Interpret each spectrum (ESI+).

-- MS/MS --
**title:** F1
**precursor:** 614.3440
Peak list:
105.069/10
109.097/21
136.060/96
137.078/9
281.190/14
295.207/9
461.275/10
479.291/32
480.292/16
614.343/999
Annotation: Best ion formula, uncertain: C29H49KN7O5+. Estimated probability 0.51. Elutes at 1042 s.
Assigned peaks: 105.069 C8H9+ | 614.343 C29H49KN7O5+ (precursor)
Candidates for C29H49N7O5 [M+K]+, with the chance of each: CC(C)CCCCCCCCCCCCC(=O)NCC(=O)NC1C(C)OC(Nc2ncnc3nc[nH]c23)C(O)C1O: 0.44 | something else: 0.56

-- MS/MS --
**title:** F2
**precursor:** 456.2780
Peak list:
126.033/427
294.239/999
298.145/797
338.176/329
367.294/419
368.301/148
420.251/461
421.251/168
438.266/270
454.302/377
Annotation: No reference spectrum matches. Formula: undetermined. Precursor loses H2O to 438.266. Elutes at 1067 s.

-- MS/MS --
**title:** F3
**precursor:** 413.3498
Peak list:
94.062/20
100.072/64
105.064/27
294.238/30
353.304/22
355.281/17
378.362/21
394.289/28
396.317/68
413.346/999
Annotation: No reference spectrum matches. Candidate ion formulas, none certain: C22H45N4O3+, score 0.16. Fragments with one fitting formula: 105.064 C3H9N2O2+. Elutes at 1136 s.

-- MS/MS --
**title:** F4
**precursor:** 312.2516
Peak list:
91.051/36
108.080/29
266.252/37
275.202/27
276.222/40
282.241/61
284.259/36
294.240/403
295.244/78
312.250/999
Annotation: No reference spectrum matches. Candidate ion formulas, none certain: C18H34NO3+, score 0.81. The first would be C18H33NO3 as [M+H]+. If C18H34NO3+: fragment formulas: 294.240 C18H32NO2+, 284.259 C17H34NO2+, 282.241 C17H32NO2+, 108.080 C7H10N+. Precursor loses H2O to 294.240, CH2O to 282.241. Elutes at 1180 s.

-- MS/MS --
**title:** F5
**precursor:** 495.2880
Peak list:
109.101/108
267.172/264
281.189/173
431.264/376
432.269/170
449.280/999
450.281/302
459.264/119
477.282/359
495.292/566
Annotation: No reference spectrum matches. Formula: undetermined. Precursor loses 2 H2O to 459.264, CH2O2 to 449.280. Elutes at 1160 s.

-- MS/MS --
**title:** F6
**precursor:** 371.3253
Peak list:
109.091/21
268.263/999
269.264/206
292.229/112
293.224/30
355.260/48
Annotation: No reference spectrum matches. Candidate ion formulas, none certain: C21H43N2O3+, score 0.27. Elutes at 1126 s.

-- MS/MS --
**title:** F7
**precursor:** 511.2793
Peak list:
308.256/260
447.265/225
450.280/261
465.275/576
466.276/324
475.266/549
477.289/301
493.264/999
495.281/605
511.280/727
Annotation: Best ion formula, uncertain: C29H39N2O6+. Estimated probability 0.51. Elutes at 1132 s.
Assigned peaks: 308.256 C19H34NO2+ | 447.265 C28H35N2O3+ (loss of CH2O2 + H2O) | 465.275 C28H37N2O4+ (loss of CH2O2) | 493.264 C29H37N2O5+ (loss of H2O) | 511.280 C29H39N2O6+ (precursor)
Candidates for C29H38N2O6 [M+H]+, with the chance of each: Maltophilin, CCC1CC2CC3C4CC=CC(=O)NCCC(O)C5NC(=O)C(=C(O)C=CC4CC(=O)C3C2C1C)C5=O: 0.20 | something else: 0.80

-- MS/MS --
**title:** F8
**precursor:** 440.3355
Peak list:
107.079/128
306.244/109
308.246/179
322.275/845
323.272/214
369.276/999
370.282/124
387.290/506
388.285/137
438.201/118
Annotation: Best ion formula, uncertain: C25H46NO5+. Class: Steroids and steroid derivatives. Estimated probability 0.59. Elutes at 1083 s.
Assigned peaks: 306.244 C19H32NO2+ | 322.275 C20H36NO2+ | 323.272 C24H35+ | 369.276 C25H37O2+ (loss of H9NO3) | 387.290 C25H39O3+ (loss of 2 H2O + NH3) | 388.285 C24H38NO3+ (loss of CH8O2)

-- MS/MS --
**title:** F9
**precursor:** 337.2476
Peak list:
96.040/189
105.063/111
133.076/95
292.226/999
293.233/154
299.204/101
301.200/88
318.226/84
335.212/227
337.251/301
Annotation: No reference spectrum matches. Candidate ion formulas, none certain: C19H33N2O3+, score 0.14. Precursor loses CH3NO to 292.226. Elutes at 1114 s.

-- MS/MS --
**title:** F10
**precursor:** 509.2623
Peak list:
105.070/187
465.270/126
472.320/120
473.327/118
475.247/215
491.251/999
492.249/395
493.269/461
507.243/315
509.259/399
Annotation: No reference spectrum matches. Formula: undetermined. Precursor loses H2O to 491.251, CO2 to 465.270. Elutes at 1093 s.

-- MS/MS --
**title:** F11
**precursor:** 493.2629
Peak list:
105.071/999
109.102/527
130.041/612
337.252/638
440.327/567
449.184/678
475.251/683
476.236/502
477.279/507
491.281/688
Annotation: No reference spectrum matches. Formula: undetermined. Precursor loses NH3 to 476.236, H2O to 475.251. Fragments with one fitting formula: 109.102 C8H13+. Elutes at 1148 s.

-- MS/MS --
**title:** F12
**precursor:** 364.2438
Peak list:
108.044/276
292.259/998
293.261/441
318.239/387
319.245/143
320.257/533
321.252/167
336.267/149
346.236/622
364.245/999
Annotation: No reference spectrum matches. Candidate ion formulas, none certain: C19H35NNaO4+, score 0.08. Precursor loses CH2O2 to 318.239. Elutes at 1022 s.

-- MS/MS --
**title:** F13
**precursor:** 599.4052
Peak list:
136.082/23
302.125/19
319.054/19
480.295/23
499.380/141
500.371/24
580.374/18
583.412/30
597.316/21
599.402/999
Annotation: Ion C33H56N2NaO6+, likely [M+Na]+ of C33H56N2O6; structure open. Another ion of the same compound would help confirm this. Estimated probability 0.75. Elutes at 1013 s.

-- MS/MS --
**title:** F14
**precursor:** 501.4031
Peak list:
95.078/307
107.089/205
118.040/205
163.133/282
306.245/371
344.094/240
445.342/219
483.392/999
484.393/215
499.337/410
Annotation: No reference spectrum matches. Formula: undetermined. Precursor loses H2O to 483.392. Elutes at 1070 s.

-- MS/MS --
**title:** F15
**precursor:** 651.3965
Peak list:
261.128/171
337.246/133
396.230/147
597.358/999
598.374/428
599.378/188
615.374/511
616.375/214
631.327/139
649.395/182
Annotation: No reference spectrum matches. Formula: undetermined. Precursor loses 2 H2O to 615.374, 3 H2O to 597.358. Elutes at 1082 s.

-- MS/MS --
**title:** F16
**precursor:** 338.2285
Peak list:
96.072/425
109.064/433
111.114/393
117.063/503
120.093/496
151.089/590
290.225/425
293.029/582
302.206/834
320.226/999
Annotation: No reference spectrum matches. Formula: undetermined. Precursor loses 2 H2O to 302.206, CH4S to 290.225. Elutes at 1080 s.

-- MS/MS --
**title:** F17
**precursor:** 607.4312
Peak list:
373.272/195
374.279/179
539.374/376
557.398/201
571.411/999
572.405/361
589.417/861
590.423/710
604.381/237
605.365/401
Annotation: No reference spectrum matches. Formula: undetermined. Precursor loses H2O to 589.417, 2 H2O to 571.411. Elutes at 1149 s.

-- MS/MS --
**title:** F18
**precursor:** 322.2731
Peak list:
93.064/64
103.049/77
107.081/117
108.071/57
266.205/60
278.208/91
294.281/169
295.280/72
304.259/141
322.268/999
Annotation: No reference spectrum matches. Formula: undetermined. Precursor loses H2O to 304.259. Elutes at 1139 s.

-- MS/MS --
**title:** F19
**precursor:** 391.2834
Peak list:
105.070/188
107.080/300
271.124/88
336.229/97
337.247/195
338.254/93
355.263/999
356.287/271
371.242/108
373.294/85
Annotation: Best ion formula, uncertain: C24H39O4+. Class: Steroids and steroid derivatives. Estimated probability 0.86. Elutes at 1053 s.
Assigned peaks: 105.070 C8H9+ | 355.263 C24H35O2+ (loss of 2 H2O)

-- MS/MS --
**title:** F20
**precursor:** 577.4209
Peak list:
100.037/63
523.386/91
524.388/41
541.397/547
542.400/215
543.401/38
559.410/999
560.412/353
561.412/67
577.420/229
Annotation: Ion C33H57N2O6+, likely [M+H]+ of C33H56N2O6; structure open. Class: Steroids and steroid derivatives. Estimated probability 0.81. Elutes at 1012 s.
Assigned peaks: 523.386 C33H51N2O3+ (loss of 3 H2O) | 541.397 C33H53N2O4+ (loss of 2 H2O) | 559.410 C33H55N2O5+ (loss of H2O) | 577.420 C33H57N2O6+ (precursor)

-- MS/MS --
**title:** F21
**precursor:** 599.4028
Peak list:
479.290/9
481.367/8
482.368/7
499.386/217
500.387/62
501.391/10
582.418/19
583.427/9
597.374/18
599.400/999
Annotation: Best ion formula, uncertain: C33H56N2NaO6+. Another ion of the same compound would help confirm this. Estimated probability 0.69. Elutes at 1041 s.

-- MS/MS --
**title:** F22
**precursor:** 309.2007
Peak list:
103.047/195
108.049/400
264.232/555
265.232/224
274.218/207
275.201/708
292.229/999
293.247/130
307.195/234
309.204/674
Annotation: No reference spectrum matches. Formula: undetermined. Elutes at 1019 s.

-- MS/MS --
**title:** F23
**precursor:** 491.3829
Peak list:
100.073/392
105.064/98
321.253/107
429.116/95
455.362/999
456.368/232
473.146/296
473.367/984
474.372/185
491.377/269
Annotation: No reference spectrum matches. Formula: undetermined. Precursor loses H2O to 473.367, 2 H2O to 455.362. Fragments with one fitting formula: 105.064 C3H9N2O2+. Elutes at 1018 s.

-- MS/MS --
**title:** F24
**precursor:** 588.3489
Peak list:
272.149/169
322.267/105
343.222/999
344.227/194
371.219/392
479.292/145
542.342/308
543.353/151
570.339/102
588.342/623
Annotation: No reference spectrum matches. Candidate ion formulas, none certain: C31H51NNaO8+, score 0.09. Precursor loses H2O to 570.339, CH2O2 to 542.342. Elutes at 1162 s.

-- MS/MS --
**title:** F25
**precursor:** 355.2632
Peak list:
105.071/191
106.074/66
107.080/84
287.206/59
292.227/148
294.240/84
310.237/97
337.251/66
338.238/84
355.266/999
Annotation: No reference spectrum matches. Candidate ion formulas, none certain: C19H35N2O4+, score 0.39. Precursor loses H2O to 337.251, CH3NO to 310.237. Elutes at 1170 s.

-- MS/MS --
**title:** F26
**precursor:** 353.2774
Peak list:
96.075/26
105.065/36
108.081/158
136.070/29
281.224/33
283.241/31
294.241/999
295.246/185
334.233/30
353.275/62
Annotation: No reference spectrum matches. Candidate ion formulas, none certain: C20H37N2O3+, score 0.11. Fragments with one fitting formula: 108.081 C7H10N+. Elutes at 1154 s.

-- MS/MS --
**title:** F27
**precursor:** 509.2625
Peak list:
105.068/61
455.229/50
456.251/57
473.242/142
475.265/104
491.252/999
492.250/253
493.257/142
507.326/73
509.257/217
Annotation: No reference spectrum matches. Candidate ion formulas, none certain: C24H37N4O8+, score 0.15. Precursor loses H2O to 491.252, 2 H2O to 473.242. Elutes at 1025 s.

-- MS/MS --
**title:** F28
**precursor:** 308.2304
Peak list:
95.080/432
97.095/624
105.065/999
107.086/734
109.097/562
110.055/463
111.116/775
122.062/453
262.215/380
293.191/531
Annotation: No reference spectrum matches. Formula: undetermined. Fragments with one fitting formula: 111.116 C8H15+, 107.086 C8H11+. Elutes at 1048 s.

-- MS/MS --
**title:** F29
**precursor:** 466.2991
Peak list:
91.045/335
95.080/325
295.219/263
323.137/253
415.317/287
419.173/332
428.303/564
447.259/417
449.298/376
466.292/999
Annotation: Best ion formula, uncertain: C26H44NO4S+. Elutes at 1176 s.

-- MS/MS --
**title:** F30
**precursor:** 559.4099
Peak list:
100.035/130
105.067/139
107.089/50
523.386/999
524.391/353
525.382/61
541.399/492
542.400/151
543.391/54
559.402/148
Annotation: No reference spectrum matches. Candidate ion formulas, none certain: C33H55N2O5+, score 0.90. The first would be C33H54N2O5 as [M+H]+. If C33H55N2O5+: fragments: 541.399 C33H53N2O4+, 523.386 C33H51N2O3+, 105.067 C3H9N2O2+. Precursor loses H2O to 541.399, 2 H2O to 523.386. Elutes at 1167 s.

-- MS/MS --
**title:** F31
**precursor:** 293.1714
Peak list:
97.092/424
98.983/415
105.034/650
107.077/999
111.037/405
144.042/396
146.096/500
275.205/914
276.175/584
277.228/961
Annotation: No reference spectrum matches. Formula: undetermined. Fragments with one fitting formula: 146.096 C10H12N+. Elutes at 1073 s.

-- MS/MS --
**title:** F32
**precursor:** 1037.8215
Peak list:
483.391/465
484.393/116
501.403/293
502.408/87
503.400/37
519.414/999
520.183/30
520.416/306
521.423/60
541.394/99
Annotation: Ion C62H109N4O8+, likely [2M+H]+ of C31H54N2O4; structure open. Class: Steroids and steroid derivatives. Another ion of the same compound would help confirm this. Estimated probability 0.82. Elutes at 1070 s.

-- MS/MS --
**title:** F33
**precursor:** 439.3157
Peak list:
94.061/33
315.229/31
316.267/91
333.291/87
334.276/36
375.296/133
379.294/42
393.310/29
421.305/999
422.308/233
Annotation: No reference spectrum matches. Candidate ion formulas, none certain: C24H43N2O5+, score 0.86. The first would be C24H42N2O5 as [M+H]+. If C24H43N2O5+: main product ions: 421.305 C24H41N2O4+, 379.294 C22H39N2O3+, 333.291 C21H37N2O+. Precursor loses H2O to 421.305, CH2O2 + H2O to 375.296. Elutes at 1182 s.

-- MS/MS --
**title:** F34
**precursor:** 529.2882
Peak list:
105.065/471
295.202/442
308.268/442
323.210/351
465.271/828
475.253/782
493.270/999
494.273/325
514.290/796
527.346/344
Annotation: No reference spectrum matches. Formula: undetermined. Precursor loses 3 H2O to 475.253, CH2O2 + H2O to 465.271. Elutes at 1128 s.

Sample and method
Source: Bacillus subtilis
MS platform: micrOTOF-Q II
Preparation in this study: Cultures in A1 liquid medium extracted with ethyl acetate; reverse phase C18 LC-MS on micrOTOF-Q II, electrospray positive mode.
Sample metadata: medium: A1 liquid medium; material: bacterial culture extract; extract: ethyl acetate; insecticidal activity class: C; method: C18 reverse phase, ESI positive, micrOTOF-Q II
Data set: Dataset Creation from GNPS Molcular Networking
